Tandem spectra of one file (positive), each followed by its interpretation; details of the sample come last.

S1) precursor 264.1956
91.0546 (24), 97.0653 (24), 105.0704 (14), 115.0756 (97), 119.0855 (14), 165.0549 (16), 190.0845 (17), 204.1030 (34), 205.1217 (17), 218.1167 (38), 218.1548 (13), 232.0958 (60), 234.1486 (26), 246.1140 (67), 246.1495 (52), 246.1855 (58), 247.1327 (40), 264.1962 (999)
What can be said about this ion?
Composition C16H26NO2+; not identified further. It comes off at 4.8 min.

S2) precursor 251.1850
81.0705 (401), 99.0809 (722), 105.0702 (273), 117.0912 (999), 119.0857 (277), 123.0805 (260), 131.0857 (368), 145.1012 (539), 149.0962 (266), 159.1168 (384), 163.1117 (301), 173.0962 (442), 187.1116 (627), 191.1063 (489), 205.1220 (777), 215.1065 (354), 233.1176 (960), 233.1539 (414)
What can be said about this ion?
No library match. No confident formula. Fragments with one fitting formula: 119.0857 C9H11+, 117.0912 C6H13O2+, 105.0702 C8H9+. It comes off at 4.8 min.

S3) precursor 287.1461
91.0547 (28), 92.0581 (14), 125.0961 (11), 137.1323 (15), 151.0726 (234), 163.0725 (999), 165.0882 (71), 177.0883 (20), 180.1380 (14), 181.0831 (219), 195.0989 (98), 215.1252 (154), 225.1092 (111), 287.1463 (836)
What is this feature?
Composition C12H24NaO6+; not identified further. This scan alone may not settle the call. It comes off at 4.9 min.

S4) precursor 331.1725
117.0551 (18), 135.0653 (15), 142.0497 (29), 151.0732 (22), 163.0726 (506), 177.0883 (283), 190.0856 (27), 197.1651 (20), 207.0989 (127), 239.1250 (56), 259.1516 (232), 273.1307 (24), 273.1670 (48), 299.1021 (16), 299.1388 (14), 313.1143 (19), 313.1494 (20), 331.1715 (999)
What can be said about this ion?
Ion formula probably C12H23N6O5+. This scan alone may not settle the call. It comes off at 4.9 min.
Annotated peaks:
- 331.1715 = C12H23N6O5+ (precursor)
- 273.1670 = C10H21N6O3+ (loss of C2H2O2)
- 273.1307 = C9H17N6O4+ (loss of C3H6O)
- 259.1516 = C9H19N6O3+ (loss of C3H4O2)
- 239.1250 = C9H15N6O2+ (loss of C3H8O3)
- 177.0883 = C7H9N6+ (loss of C5H14O5)
- 163.0726 = C6H7N6+ (loss of C6H16O5)
- 142.0497 = C6H8NO3+ (loss of C6H15N5O2)
Ranked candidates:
- COCN(COC)c1nc(NC=O)nc(N(COC)COC)n1 as [M+H]+, p=6%
- COCN(CO)c1nc(N(CO)COC)nc(N(CO)COC)n1 as [M+H-H2O]+, p=4%
- COCN(CO)c1nc(N(CO)CO)nc(N(COC)COC)n1 as [M+H-H2O]+, p=3%
- other, p=87%

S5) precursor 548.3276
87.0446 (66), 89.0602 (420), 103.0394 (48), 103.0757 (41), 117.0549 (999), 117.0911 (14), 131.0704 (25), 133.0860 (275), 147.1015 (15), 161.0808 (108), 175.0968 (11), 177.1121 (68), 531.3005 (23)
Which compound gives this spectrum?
[M+NH4]+ of C23H46O13, probably COC(=O)COCCOCCOCCOCCOCCOCCOCCOCCOCCOCCO. Likely class: Carboxylic acids and derivatives. It comes off at 4.9 min.
Annotated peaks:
- 177.1121 = C8H17O4+ (*CCOCCOCCOCCO)
- 161.0808 = C7H13O4+
- 133.0860 = C6H13O3+ (*CCOCCOCCO)
- 117.0549 = C5H9O3+
- 103.0757 = C5H11O2+
- 103.0394 = C4H7O3+
- 89.0602 = C4H9O2+ (*CCOCCO)
- 87.0446 = C4H7O2+
Ranked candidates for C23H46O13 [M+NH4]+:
- COC(=O)COCCOCCOCCOCCOCCOCCOCCOCCOCCOCCO, p=73%
- O=C(O)CCOCCOCCOCCOCCOCCOCCOCCOCCOCCOCCO, p=4%
- other, p=23%

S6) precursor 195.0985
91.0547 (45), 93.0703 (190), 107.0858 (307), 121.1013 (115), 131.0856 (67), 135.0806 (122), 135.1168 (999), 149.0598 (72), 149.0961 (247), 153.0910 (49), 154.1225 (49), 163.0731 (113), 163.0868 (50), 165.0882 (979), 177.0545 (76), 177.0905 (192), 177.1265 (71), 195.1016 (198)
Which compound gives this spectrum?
Ion C11H15O3+, likely [M+H]+ of C11H14O3; structure open. It comes off at 4.9 min.
Annotated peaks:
- 195.1016 = C11H15O3+ (precursor)
- 177.0905 = C11H13O2+ (loss of H2O)
- 153.0910 = C9H13O2+ (loss of C2H2O)
- 149.0961 = C10H13O+ (loss of CH2O2)
- 149.0598 = C9H9O2+ (loss of C2H6O)
- 135.0806 = C9H11O+ (loss of C2H4O2)
- 131.0856 = C10H11+ (loss of CH2O2 + H2O)
- 121.1013 = C9H13+ (loss of C2H2O3)
- 107.0858 = C8H11+ (loss of C3H4O3)
- 93.0703 = C7H9+ (loss of C4H6O3)
- 91.0547 = C7H7+ (loss of C4H8O3)

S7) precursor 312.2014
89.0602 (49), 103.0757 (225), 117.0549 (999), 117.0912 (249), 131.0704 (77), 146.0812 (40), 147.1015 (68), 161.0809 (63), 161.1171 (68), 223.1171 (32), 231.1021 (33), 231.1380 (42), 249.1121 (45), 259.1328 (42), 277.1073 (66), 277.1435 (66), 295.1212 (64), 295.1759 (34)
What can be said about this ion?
Tentatively CCOC(=O)COCCOCCOCCOCCOC or a related isomer (C13H26O7, [M+NH4]+). Likely class: Carboxylic acids and derivatives. It comes off at 4.9 min.
Annotated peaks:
- 161.1171 = C8H17O3+ (loss of C5H13NO4)
- 161.0809 = C7H13O4+ (loss of C6H17NO3)
- 147.1015 = C7H15O3+ (loss of C6H15NO4)
- 131.0704 = C6H11O3+ (loss of C7H19NO4)
- 117.0912 = C6H13O2+ (loss of C7H17NO5)
- 117.0549 = C5H9O3+ (loss of C8H21NO4)
- 103.0757 = C5H11O2+
- 89.0602 = C4H9O2+
Ranked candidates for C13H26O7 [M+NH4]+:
- CCOCCOCCOCCOCCOCC(=O)OC, p=23%
- CCOC(=O)COCCOCCOCCOCCOC, p=6%
- other, p=71%

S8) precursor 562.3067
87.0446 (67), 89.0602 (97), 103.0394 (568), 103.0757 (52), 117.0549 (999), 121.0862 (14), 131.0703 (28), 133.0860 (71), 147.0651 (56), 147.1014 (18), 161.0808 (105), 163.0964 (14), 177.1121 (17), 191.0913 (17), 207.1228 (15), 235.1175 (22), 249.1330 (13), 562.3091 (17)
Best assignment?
Tentatively COC(=O)COCCOCCOCCOCCOCCOCCOCCOCCOCCOCC(=O)O (C23H44O14, [M+NH4]+). Likely class: Carboxylic acids and derivatives. It comes off at 5.0 min.
Annotated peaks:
- 562.3091 = C23H48NO14+ (precursor)
- 161.0808 = C7H13O4+
- 147.0651 = C6H11O4+
- 133.0860 = C6H13O3+
- 117.0549 = C5H9O3+
- 103.0757 = C5H11O2+
- 103.0394 = C4H7O3+
- 89.0602 = C4H9O2+
- 87.0446 = C4H7O2+
Ranked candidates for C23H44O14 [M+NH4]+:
- COC(=O)COCCOCCOCCOCCOCCOCCOCCOCCOCCOCC(=O)O, p=63%
- other, p=37%

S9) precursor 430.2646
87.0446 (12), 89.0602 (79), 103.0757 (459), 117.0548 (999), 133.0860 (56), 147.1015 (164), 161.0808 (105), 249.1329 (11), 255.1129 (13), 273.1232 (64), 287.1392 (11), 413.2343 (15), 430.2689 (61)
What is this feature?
Tentatively COCCOCCOCCOCCOCCOCCOCCOCC(=O)OC (C18H36O10, [M+NH4]+). Likely class: Carboxylic acids and derivatives. It comes off at 5.0 min.
Annotated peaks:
- 430.2689 = C18H40NO10+ (precursor)
- 161.0808 = C7H13O4+
- 147.1015 = C7H15O3+
- 133.0860 = C6H13O3+
- 117.0548 = C5H9O3+
- 103.0757 = C5H11O2+
- 89.0602 = C4H9O2+
Ranked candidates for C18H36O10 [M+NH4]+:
- COCCOCCOCCOCCOCCOCCOCCOCC(=O)OC, p=68%
- COCCOCCOCCOCCOCCOCCOCCOCCC(=O)O, p=5%
- other, p=27%

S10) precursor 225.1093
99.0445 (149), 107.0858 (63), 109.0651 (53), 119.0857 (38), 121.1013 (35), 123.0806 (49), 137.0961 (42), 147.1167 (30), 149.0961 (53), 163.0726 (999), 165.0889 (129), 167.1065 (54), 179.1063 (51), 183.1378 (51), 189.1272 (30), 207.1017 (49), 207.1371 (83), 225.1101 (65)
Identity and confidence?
Ion formula probably C10H18NaO4+. The call may need more than this one scan. It comes off at 5.1 min.
Annotated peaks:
- 225.1101 = C10H18NaO4+ (precursor)
- 167.1065 = C10H15O2+ (loss of H3NaO2)
- 165.0889 = C8H14NaO2+ (loss of C2H4O2)
- 163.0726 = C8H12NaO2+ (loss of C2H6O2)
- 149.0961 = C10H13O+ (loss of H5NaO3)
- 137.0961 = C9H13O+ (loss of CH5NaO3)
- 123.0806 = C8H11O+ (loss of C2H7NaO3)
- 109.0651 = C7H9O+ (loss of C3H9NaO3)
- 107.0858 = C8H11+ (loss of C2H7NaO4)
- 99.0445 = C5H7O2+ (loss of C5H11NaO2)

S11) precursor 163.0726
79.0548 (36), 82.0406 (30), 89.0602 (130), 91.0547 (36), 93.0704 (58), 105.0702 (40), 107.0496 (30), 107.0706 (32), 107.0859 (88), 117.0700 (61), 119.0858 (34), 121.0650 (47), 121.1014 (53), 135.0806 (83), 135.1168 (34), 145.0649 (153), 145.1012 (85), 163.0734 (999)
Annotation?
Ion formula probably C6H7N6+. Possibly formed in the source. It comes off at 5.1 min.

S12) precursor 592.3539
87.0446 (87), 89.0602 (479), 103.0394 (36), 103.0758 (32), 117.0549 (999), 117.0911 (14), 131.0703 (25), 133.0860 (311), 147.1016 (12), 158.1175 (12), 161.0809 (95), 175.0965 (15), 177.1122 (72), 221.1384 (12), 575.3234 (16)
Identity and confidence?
[M+NH4]+ of C25H50O14, probably COC(=O)COCCOCCOCCOCCOCCOCCOCCOCCOCCOCCOCCO. Likely class: Carboxylic acids and derivatives. It comes off at 5.1 min.
Annotated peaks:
- 177.1122 = C8H17O4+ (*CCOCCOCCOCCO)
- 161.0809 = C7H13O4+
- 133.0860 = C6H13O3+ (*CCOCCOCCO)
- 117.0549 = C5H9O3+
- 89.0602 = C4H9O2+ (*CCOCCO)
- 87.0446 = C4H7O2+
Ranked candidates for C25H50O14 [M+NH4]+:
- COC(=O)COCCOCCOCCOCCOCCOCCOCCOCCOCCOCCOCCO, p=74%
- other, p=26%

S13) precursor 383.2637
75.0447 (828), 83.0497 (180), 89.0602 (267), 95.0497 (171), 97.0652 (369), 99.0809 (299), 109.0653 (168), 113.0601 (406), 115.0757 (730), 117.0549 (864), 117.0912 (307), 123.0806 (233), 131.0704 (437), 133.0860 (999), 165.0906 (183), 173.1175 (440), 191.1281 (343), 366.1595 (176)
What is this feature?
Ion C18H39O8+, likely [M+H]+ of C18H38O8; structure open. It comes off at 5.1 min.
Annotated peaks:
- 191.1281 = C9H19O4+ (loss of C9H20O4)
- 173.1175 = C9H17O3+
- 165.0906 = C10H13O2+
- 133.0860 = C6H13O3+
- 131.0704 = C6H11O3+
- 123.0806 = C8H11O+
- 117.0912 = C6H13O2+
- 117.0549 = C5H9O3+
- 115.0757 = C6H11O2+
- 113.0601 = C6H9O2+
- 109.0653 = C7H9O+
- 99.0809 = C6H11O+
- 97.0652 = C6H9O+
- 95.0497 = C6H7O+
- 89.0602 = C4H9O2+
- 83.0497 = C5H7O+
- 75.0447 = C3H7O2+

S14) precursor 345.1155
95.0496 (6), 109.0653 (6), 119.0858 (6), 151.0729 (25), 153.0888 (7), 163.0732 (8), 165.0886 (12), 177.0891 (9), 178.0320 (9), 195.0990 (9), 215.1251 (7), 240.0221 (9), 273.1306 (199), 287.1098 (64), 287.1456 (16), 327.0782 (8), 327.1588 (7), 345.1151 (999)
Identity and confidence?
Ion formula probably C13H22NaO9+. This ion alone may not settle the call. It comes off at 5.2 min.
Annotated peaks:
- 345.1151 = C13H22NaO9+ (precursor)
- 287.1098 = C11H20NaO7+ (loss of C2H2O2)
- 273.1306 = C11H22NaO6+ (loss of C2O3)
- 195.0990 = C9H16NaO3+ (loss of C4H6O6)
- 177.0891 = C9H14NaO2+ (loss of C4H8O7)
- 165.0886 = C8H14NaO2+ (loss of C5H8O7)
- 163.0732 = C8H12NaO2+ (loss of C5H10O7)
- 151.0729 = C7H12NaO2+ (loss of C6H10O7)

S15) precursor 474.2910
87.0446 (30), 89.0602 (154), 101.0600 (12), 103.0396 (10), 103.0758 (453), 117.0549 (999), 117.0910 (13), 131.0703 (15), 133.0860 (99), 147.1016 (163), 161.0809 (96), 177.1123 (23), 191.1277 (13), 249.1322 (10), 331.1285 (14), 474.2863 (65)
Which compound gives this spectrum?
Tentatively COCCOCCOCCOCCOCCOCCOCCOCCOCC(=O)OC (C20H40O11, [M+NH4]+). Likely class: Carboxylic acids and derivatives. It comes off at 5.2 min.
Annotated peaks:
- 474.2863 = C20H44NO11+ (precursor)
- 161.0809 = C7H13O4+
- 147.1016 = C7H15O3+
- 133.0860 = C6H13O3+
- 117.0549 = C5H9O3+
- 103.0758 = C5H11O2+
- 89.0602 = C4H9O2+
Ranked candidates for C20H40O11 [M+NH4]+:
- COCCOCCOCCOCCOCCOCCOCCOCCOCC(=O)OC, p=68%
- COCCOCCOCCOCCOCCOCCOCCOCCOCCC(=O)O, p=5%
- other, p=27%

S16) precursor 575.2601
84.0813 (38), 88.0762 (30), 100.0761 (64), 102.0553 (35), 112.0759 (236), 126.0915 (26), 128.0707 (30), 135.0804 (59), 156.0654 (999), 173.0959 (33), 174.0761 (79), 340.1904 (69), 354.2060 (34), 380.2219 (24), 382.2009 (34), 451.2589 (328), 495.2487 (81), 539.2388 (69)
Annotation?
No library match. Ranked ion formulas (unconfirmed): C29H39N2O10+ (96% of fragment height). Fragments with one fitting formula: 174.0761 C7H12NO4+, 156.0654 C7H10NO3+, 135.0804 C9H11O+, 112.0759 C6H10NO+, 100.0761 C5H10NO+. It comes off at 5.2 min.

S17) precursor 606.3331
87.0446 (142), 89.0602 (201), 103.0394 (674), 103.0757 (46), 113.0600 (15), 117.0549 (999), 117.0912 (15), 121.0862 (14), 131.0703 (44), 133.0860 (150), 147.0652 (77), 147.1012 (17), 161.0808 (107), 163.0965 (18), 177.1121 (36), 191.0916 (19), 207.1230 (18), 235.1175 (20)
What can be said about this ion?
[M+NH4]+ of C25H48O15, probably COC(=O)COCCOCCOCCOCCOCCOCCOCCOCCOCCOCCOCC(=O)O. It comes off at 5.3 min.
Annotated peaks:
- 161.0808 = C7H13O4+ (*CCOCCOCC(=O)OC)
- 147.0652 = C6H11O4+
- 133.0860 = C6H13O3+
- 131.0703 = C6H11O3+
- 117.0549 = C5H9O3+ (*CCOCC(=O)OC)
- 103.0757 = C5H11O2+
- 103.0394 = C4H7O3+
- 89.0602 = C4H9O2+
- 87.0446 = C4H7O2+
Ranked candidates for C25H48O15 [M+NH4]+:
- COC(=O)COCCOCCOCCOCCOCCOCCOCCOCCOCCOCCOCC(=O)O, p=71%
- other, p=29%

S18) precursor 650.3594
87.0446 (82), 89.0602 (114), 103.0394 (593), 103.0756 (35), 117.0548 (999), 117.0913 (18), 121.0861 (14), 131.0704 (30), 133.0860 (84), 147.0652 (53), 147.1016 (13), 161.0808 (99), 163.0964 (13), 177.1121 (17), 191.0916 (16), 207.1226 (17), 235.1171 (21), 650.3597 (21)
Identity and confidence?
[M+NH4]+ of C27H52O16, probably COC(=O)COCCOCCOCCOCCOCCOCCOCCOCCOCCOCCOCCOCC(=O)O. Likely class: Carboxylic acids and derivatives. It comes off at 5.3 min.
Annotated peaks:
- 650.3597 = C27H56NO16+ (precursor)
- 161.0808 = C7H13O4+ (*CCOCCOCC(=O)OC)
- 147.0652 = C6H11O4+
- 133.0860 = C6H13O3+
- 117.0548 = C5H9O3+ (*CCOCC(=O)OC)
- 103.0394 = C4H7O3+
- 89.0602 = C4H9O2+
- 87.0446 = C4H7O2+
Ranked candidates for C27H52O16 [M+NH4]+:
- COC(=O)COCCOCCOCCOCCOCCOCCOCCOCCOCCOCCOCCOCC(=O)O, p=71%
- other, p=29%

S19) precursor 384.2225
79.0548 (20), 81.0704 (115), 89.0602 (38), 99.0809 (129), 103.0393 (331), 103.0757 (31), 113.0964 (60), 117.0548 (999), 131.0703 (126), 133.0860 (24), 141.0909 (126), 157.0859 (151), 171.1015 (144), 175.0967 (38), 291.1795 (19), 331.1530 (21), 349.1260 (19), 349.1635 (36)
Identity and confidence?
Ion C16H34NO9+, likely [M+NH4]+ of C16H30O9; structure open. It comes off at 5.4 min.
Annotated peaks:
- 171.1015 = C9H15O3+
- 157.0859 = C8H13O3+
- 141.0909 = C8H13O2+
- 131.0703 = C6H11O3+
- 117.0548 = C5H9O3+
- 113.0964 = C7H13O+
- 103.0393 = C4H7O3+
- 99.0809 = C6H11O+
- 81.0704 = C6H9+

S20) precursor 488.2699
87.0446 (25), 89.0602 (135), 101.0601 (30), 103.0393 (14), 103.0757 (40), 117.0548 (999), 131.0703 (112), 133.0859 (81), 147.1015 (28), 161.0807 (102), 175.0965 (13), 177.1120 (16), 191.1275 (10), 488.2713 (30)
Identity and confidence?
Ion C20H42NO12+, likely [M+NH4]+ of C20H38O12; structure open. Likely class: Carboxylic acids and derivatives. It comes off at 5.5 min.
Annotated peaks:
- 488.2713 = C20H42NO12+ (precursor)
- 161.0807 = C7H13O4+
- 133.0859 = C6H13O3+
- 131.0703 = C6H11O3+
- 117.0548 = C5H9O3+
- 89.0602 = C4H9O2+
Ranked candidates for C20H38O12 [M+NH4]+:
- O=C(O)CCOCCOCCOCCOCCOCCOCCOCCOCCC(=O)O, p=30%
- COC(=O)COCCOCCOCCOCCOCCOCCOCCOCC(=O)OC, p=30%
- other, p=40%

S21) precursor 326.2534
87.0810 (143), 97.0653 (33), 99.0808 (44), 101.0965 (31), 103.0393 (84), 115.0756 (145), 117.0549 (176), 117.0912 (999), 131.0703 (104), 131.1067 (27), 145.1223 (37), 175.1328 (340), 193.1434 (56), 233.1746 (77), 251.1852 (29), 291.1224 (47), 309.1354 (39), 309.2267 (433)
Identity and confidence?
Tentatively PPG (5), CC(O)COC(C)COC(C)COC(C)COC(C)CO or a related isomer (C15H32O6, [M+NH4]+). Likely class: Organooxygen compounds. It comes off at 5.5 min.
Annotated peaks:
- 309.2267 = C15H33O6+ (loss of NH3)
- 233.1746 = C12H25O4+ (loss of C3H11NO2)
- 193.1434 = C9H21O4+ (loss of C6H15NO2)
- 175.1328 = C9H19O3+ (loss of C6H17NO3)
- 131.0703 = C6H11O3+ (loss of C9H25NO3)
- 117.0912 = C6H13O2+
- 117.0549 = C5H9O3+
- 115.0756 = C6H11O2+
- 103.0393 = C4H7O3+
- 99.0808 = C6H11O+
- 87.0810 = C5H11O+
Ranked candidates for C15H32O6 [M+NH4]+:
- PPG (5), CC(O)COC(C)COC(C)COC(C)COC(C)CO, p=32%
- OCCCOCCCOCCCOCCCOCCCO, p=22%
- CC(O)COCC(C)OCC(C)OCC(C)OCC(C)O (in silico), p=6%
- CC(O)COC(C)COCC(C)OCC(C)OCC(C)O, p=4%
- CC(O)COCC(C)OC(C)COCC(C)OC(C)CO, p=3%
- other, p=33%

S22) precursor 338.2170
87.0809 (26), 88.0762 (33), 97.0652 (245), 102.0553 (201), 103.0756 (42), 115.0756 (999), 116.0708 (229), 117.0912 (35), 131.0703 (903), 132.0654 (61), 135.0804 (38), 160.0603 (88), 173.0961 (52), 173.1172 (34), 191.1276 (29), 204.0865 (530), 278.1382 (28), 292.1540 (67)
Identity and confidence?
Ion formula probably C15H32NO7+. It comes off at 5.5 min.
Annotated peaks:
- 173.0961 = C12H13O+ (loss of C3H19NO6)
- 160.0603 = C6H10NO4+ (loss of C9H22O3)
- 131.0703 = C6H11O3+
- 115.0756 = C6H11O2+
- 103.0756 = C5H11O2+
- 97.0652 = C6H9O+

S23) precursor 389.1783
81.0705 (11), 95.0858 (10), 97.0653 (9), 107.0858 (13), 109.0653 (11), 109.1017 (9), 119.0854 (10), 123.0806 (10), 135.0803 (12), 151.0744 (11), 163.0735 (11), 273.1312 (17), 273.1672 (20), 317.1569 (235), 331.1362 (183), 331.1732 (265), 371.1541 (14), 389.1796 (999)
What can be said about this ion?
Ion C16H30NaO9+, likely [M+Na]+ of C16H30O9; structure open. This ion alone may not settle the call. It comes off at 5.5 min.
Annotated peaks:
- 389.1796 = C16H30NaO9+ (precursor)
- 331.1732 = C14H28NaO7+ (loss of C2H2O2)
- 331.1362 = C13H24NaO8+ (loss of C3H6O)
- 317.1569 = C13H26NaO7+ (loss of C3H4O2)
- 273.1672 = C12H26NaO5+ (loss of C4H4O4)
- 273.1312 = C11H22NaO6+ (loss of C5H8O3)
- 135.0803 = C9H11O+
- 107.0858 = C8H11+

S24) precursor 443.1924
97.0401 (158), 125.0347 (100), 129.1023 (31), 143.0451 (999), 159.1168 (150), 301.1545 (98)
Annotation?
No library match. Ranked ion formulas (unconfirmed): C22H27N4O6+ (100% of fragment height). If right, neutral C22H26N4O6, [M+H]+. If C22H27N4O6+: fragments: 301.1545 C17H21N2O3+, 159.1168 C12H15+, 143.0451 C5H7N2O3+, 125.0347 C5H5N2O2+, 97.0401 C4H5N2O+. It comes off at 5.5 min.

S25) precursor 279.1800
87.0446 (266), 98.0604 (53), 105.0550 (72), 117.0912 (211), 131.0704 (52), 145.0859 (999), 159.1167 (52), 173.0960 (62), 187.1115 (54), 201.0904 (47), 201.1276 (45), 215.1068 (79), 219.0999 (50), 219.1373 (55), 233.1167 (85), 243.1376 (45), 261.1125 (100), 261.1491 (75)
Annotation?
Ion C13H27O6+, likely [M+H]+ of C13H26O6; structure open. It comes off at 5.6 min.
Annotated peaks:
- 159.1167 = C12H15+ (loss of CH12O6)
- 145.0859 = C7H13O3+ (loss of C6H14O3)
- 131.0704 = C6H11O3+ (loss of C7H16O3)
- 117.0912 = C6H13O2+ (loss of C7H14O4)
- 105.0550 = C4H9O3+ (loss of C9H18O3)
- 87.0446 = C4H7O2+ (loss of C9H20O4)

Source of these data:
Source given for the study: environmental samples
Mass spectrometer: Q Exactive
Study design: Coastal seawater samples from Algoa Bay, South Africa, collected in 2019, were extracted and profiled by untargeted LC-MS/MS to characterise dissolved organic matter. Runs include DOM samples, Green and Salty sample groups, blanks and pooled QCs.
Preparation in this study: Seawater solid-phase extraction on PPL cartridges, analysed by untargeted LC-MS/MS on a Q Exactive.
Extract: PPL solid-phase extraction
Material: coastal sea water DOM
Data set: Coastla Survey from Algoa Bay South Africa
